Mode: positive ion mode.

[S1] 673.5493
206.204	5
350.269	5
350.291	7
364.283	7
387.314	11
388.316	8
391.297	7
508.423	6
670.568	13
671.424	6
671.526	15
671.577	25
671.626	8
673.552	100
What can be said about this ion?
Composition C39H74N2NaO5+; not identified further. Another ion of the same compound would help confirm this. RT 11.5 min.

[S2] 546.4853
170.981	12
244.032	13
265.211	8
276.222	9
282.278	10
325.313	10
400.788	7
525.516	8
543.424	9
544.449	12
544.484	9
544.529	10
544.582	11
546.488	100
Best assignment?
Tentative composition C33H65NNaO3+. Another ion of the same compound would help confirm this. RT 11.5 min.

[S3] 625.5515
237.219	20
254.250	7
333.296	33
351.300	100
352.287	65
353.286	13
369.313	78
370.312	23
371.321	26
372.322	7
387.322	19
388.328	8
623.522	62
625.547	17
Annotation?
Tentative composition C37H73N2O5+. A better scan would help confirm this. RT 11.5 min.

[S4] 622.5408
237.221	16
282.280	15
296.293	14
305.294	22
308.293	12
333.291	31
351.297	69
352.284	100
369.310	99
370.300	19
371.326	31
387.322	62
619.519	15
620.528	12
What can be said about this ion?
Tentative composition C38H72NO5+. RT 11.5 min.

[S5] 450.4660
180.055	3
208.108	4
359.999	3
368.389	100	C24H50NO+ loss of C6H10
369.396	23
370.393	4
370.426	2
393.952	4
434.357	2
448.385	3
450.463	26	C30H60NO+ (precursor)
Annotation?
C30H60NO+; most likely C30H59NO as [M+H]+. No structure assigned. Confidence 0.80. RT 11.6 min.

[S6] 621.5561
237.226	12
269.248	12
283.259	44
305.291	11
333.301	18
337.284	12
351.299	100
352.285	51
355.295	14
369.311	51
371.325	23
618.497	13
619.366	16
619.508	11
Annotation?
Ranked ion formulas (unconfirmed): C38H73N2O4+ (58% of fragment height). Assuming C38H73N2O4+: peaks explained: 371.325 C21H43N2O3+, 369.311 C21H41N2O3+, 355.295 C20H39N2O3+, 352.285 C21H38NO3+, 351.299 C21H39N2O2+, 337.284 C20H37N2O2+, 333.301 C19H41O4+, 269.248 C17H33O2+. RT 11.6 min.

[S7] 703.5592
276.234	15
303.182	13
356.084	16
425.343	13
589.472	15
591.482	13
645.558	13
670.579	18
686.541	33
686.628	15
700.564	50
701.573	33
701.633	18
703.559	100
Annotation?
Tentative composition C40H76N2NaO6+. Another ion of the same compound would help confirm this. RT 11.6 min.

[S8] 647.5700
237.220	21	C16H29O+
305.291	6
309.285	7
333.287	35
345.243	5	C22H33O3+
351.301	100	C21H39N2O2+
352.294	31
369.315	34
370.309	6
387.317	11
397.345	11
533.450	10
534.457	5
645.582	10
Annotation?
Tentative composition C40H75N2O4+. Another ion of the same compound would help confirm this. Confidence 0.55. RT 11.8 min.

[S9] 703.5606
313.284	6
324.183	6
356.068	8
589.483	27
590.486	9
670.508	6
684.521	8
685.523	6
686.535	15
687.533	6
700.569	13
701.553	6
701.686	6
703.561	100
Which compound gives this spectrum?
Tentative composition C40H76N2NaO6+. Another ion of the same compound would help confirm this. RT 11.8 min.

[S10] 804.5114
283.260	25
308.263	13
353.103	12	C20H17O6+
557.279	30	C24H45O14+
623.503	15
662.341	17	C31H52NO14+ loss of C10H22
683.419	100	C33H63O14+ loss of C8H11N
683.488	13
684.432	24	C36H62NO11+ loss of C5H12O3
685.431	17	C40H61O9+ loss of CH13NO5
711.445	12
787.493	40
788.488	26	C41H72O14+•
802.659	15
What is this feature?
Tentative composition C41H74NO14+. Another ion of the same compound would help confirm this. Confidence 0.62. RT 11.9 min.

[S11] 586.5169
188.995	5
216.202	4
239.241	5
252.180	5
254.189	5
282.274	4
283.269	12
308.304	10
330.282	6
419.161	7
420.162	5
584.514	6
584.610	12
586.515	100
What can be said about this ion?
Composition C36H69NNaO3+; not identified further. Another ion of the same compound would help confirm this. RT 12.0 min.

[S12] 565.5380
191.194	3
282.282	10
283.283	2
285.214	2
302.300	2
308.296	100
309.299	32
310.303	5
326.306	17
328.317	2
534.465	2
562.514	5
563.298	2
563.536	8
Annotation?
Tentative composition C36H70NO3+. What was isolated is the M+1 isotope of that ion. Confidence 0.84. RT 12.0 min.

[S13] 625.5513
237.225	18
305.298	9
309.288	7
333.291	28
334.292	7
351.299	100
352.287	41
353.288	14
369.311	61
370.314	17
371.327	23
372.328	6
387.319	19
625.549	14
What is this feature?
Ranked ion formulas (unconfirmed): C37H73N2O5+ (42% of fragment height). RT 12.0 min.

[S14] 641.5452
339.304	38	C25H39+
349.286	49	C21H37N2O2+
350.273	23
367.299	31
368.279	46	C21H38NO4+
370.312	16
383.324	23
385.306	100	C21H41N2O4+
386.303	24
401.335	23
403.317	49	C21H43N2O5+
404.320	24
638.541	16
639.560	35
Identity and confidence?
Tentative composition C37H73N2O6+. Confidence 0.54. RT 12.1 min.

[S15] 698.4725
412.324	14
413.334	8
523.482	7
535.473	82	C34H63O4+ loss of C2H7NNaO4P
536.472	23
537.479	12
557.454	67	C34H62NaO4+ loss of C2H8NO4P
558.459	16
561.488	100
575.496	7
655.427	28
656.439	14
695.585	18
698.470	7	C36H70NNaO8P+ (precursor)
Which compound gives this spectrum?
Probably PE 31:1, C36H70NO8P, as [M+Na]+. Confidence 0.85. RT 12.1 min.

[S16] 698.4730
325.279	9
535.472	91	C34H63O4+ loss of C2H7NNaO4P
536.471	19
557.452	65	C34H62NaO4+ loss of C2H8NO4P
558.451	10
561.488	100
575.508	7
655.427	25
695.588	14
695.641	7
696.538	10
696.597	8
696.640	9
698.474	9	C36H70NNaO8P+ (precursor)
Annotation?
Probably PE 31:1, C36H70NO8P, as [M+Na]+. Confidence 0.85. RT 12.1 min.

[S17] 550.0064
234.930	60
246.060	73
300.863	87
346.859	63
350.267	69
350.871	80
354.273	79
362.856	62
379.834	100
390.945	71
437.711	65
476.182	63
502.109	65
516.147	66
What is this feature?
Likely inorganic or metal-containing ion. Confidence 0.65. RT 12.3 min.

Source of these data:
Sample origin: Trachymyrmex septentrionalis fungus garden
Mass spectrometer: maXis
Study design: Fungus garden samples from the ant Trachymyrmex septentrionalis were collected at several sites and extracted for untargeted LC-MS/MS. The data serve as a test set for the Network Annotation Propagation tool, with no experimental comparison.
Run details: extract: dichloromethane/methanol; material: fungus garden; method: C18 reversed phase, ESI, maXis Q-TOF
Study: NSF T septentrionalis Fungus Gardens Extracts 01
